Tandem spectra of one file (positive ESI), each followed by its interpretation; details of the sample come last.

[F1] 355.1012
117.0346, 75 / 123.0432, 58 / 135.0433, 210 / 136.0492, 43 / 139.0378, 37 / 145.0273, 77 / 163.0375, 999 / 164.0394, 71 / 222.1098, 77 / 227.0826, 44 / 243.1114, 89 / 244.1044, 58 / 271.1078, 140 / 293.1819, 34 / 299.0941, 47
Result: Ion formula probably C17H15N4O5+. Possibly formed in the source. Eluted at 1.6 min.

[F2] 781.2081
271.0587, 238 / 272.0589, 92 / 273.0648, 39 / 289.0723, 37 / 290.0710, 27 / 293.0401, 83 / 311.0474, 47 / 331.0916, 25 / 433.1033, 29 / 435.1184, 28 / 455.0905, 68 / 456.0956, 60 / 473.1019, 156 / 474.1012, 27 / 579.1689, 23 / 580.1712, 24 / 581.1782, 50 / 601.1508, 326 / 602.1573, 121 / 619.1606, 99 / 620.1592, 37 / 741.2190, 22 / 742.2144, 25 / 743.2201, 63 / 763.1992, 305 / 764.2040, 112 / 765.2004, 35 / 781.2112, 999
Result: Losses from the precursor: H2O to 763.1992, C6H10O5 to 619.1606, C6H12O6 to 601.1508. Fragment formulas: 763.1992 C33H40NaO19+, 289.0723 C8H17O11+. C33H42NaO20+; most likely C33H42O20 as [M+Na]+. No structure assigned. Eluted at 2.0 min.

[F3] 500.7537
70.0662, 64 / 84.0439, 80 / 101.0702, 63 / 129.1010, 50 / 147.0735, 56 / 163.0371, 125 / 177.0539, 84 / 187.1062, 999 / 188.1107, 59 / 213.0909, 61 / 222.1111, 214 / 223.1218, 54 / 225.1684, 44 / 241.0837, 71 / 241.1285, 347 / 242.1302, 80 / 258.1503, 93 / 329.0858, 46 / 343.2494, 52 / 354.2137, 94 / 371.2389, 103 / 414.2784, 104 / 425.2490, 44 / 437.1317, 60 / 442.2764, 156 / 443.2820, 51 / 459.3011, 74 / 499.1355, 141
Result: Low-mass fragments fit 101.0702 C4H9N2O+, 70.0662 C4H8N+. No confident formula. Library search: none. Eluted at 2.2 min.

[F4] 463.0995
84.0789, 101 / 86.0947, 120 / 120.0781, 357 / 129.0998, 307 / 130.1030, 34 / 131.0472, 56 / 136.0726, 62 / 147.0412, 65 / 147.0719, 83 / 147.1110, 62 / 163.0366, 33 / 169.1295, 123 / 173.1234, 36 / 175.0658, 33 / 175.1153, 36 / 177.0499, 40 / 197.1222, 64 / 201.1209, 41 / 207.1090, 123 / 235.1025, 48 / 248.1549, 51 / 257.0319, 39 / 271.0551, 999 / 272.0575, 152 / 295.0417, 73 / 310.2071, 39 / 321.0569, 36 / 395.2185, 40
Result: Low-mass fragments fit 147.1110 C6H15N2O2+, 86.0947 C5H12N+, 84.0789 C5H10N+. No confident formula. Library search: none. Eluted at 3.3 min.

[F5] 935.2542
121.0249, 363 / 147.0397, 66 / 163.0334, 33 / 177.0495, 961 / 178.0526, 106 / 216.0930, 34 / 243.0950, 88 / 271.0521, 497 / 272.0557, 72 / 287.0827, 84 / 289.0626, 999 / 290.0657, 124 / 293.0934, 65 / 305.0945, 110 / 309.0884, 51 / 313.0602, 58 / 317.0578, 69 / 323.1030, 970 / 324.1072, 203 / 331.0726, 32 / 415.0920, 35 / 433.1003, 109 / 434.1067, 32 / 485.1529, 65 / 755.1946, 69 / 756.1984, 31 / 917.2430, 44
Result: Tentatively Petunidin-3-coumaroyl rutinoside-5-glucoside, COc1cc(-c2[o+]c3cc(O)cc(OC4OC(CO)C(O)C(O)C4O)c3cc2OC2OC(COC3OC(C)C(OC(=O)C=Cc4ccc(O)cc4)C(O)C3O)C(O)C(O)C2O)cc(O)c1O or a related isomer (C43H49O23, [M]+). The selected precursor is its M+2 isotope peak. Eluted at 3.5 min.

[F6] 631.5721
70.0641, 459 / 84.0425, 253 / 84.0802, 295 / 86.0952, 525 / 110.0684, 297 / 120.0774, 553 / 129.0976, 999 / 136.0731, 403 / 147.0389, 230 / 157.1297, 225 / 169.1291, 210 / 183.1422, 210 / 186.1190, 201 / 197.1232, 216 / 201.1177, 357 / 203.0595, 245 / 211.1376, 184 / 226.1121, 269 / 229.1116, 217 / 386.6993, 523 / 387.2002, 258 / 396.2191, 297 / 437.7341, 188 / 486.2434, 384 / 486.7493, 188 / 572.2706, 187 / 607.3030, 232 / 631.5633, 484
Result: Low-mass fragments fit 86.0952 C5H12N+, 84.0802 C5H10N+, 70.0641 C4H8N+. Possible markers: 86.0952 (leucine or isoleucine immonium), 84.0802 (lysine or pipecolate immonium), 70.0641 (proline immonium). No confident formula. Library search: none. Eluted at 3.6 min.

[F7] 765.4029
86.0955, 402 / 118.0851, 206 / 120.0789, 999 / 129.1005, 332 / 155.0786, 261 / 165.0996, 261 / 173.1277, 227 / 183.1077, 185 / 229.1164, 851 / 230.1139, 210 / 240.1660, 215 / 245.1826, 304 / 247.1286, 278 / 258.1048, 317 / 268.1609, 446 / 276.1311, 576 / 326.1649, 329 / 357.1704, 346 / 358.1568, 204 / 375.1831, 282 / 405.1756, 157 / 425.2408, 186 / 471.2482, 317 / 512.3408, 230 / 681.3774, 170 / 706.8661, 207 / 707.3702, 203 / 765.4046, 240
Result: Low-mass fragments fit 118.0851 C5H12NO2+, 86.0955 C5H12N+. Possible markers: 86.0955 (leucine or isoleucine immonium). No confident formula. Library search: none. Eluted at 4.4 min.

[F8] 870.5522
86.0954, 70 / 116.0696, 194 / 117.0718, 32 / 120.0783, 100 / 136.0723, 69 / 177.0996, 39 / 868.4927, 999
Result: Low-mass fragments fit 116.0696 C5H10NO2+, 86.0954 C5H12N+. No confident formula. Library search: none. Eluted at 4.9 min.

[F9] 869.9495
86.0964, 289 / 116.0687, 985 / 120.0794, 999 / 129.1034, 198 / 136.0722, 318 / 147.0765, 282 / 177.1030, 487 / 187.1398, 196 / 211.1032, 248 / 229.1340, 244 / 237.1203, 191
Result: Low-mass fragments fit 116.0687 C5H10NO2+, 86.0964 C5H12N+. Possible markers: 86.0964 (leucine or isoleucine immonium). No confident formula. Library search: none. Eluted at 4.9 min.

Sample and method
Organism: Solanum tuberosum
MS platform: maXis
Preparation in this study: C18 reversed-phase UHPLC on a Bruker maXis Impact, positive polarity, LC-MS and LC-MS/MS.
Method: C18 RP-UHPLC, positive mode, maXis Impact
Study: Food potato 2018
